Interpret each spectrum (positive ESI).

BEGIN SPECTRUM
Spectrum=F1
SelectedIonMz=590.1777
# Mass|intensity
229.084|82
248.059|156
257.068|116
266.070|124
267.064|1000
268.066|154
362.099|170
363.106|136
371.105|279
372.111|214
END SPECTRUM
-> Candidate ion formulas, none certain: C28H33NO11P+ (100% of fragment height). Elutes at 282 s.

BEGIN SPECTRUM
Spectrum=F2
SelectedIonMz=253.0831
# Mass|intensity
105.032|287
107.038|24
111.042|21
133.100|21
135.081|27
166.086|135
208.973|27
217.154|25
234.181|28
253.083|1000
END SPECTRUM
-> Tentative composition C14H14NaO3+. Another ion of the same compound would help confirm this. Confidence 0.69. Elutes at 284 s.

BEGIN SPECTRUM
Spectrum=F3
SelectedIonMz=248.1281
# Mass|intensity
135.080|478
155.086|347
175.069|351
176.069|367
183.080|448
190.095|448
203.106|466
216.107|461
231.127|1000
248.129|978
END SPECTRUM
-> Tentative composition C14H18NO3+. A better scan would help confirm this. Elutes at 285 s.

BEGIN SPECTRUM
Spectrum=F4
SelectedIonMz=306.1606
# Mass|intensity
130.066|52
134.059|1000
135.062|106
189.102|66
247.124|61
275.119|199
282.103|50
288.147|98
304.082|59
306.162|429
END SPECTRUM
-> C19H20N3O+; most likely C19H19N3O as [M+H]+. No structure assigned. A better scan would help confirm this. Confidence 0.76. Elutes at 287 s.
Structure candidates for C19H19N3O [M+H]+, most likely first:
- Goshuyuamide I, CNc1ccccc1C(=O)N1CCc2c([nH]c3ccccc23)C1: 0.16
- CN1c2ccccc2C(=O)N2CCC3c4ccccc4NC3C21: 0.04
- not listed: 0.80

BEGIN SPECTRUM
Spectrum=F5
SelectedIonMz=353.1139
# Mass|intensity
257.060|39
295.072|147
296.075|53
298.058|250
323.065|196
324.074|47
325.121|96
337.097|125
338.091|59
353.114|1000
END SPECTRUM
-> Fragments: 323.065 C17H11N2O5+, 295.072 C16H11N2O4+. Tentative composition C19H17N2O5+. Confidence 0.65. Elutes at 287 s.

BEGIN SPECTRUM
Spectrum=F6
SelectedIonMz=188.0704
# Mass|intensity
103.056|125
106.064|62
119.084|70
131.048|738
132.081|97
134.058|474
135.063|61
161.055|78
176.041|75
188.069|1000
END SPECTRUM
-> Tentative composition C11H10NO2+. Confidence 0.83. Elutes at 290 s.

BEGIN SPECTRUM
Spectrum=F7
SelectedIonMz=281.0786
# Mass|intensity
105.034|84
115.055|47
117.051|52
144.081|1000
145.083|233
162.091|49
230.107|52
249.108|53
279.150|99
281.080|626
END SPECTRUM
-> The ion is C15H14NaO4+. Another ion of the same compound would help confirm this. Some main peaks are unassigned, so the spectrum may be mixed. Elutes at 292 s.

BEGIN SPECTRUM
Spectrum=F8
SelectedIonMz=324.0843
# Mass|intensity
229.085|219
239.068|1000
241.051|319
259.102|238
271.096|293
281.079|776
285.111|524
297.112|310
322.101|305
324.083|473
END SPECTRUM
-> Tentative composition C16H15NNaO5+. Another ion of the same compound would help confirm this. Elutes at 292 s.

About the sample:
Organism: Citrus sinensis
Acquired on: maXis 4G
Preparation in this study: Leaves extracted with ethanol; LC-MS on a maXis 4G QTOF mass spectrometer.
Sample metadata: material: leaf; extract: ethanol; method: maXis 4G LC-MS
Data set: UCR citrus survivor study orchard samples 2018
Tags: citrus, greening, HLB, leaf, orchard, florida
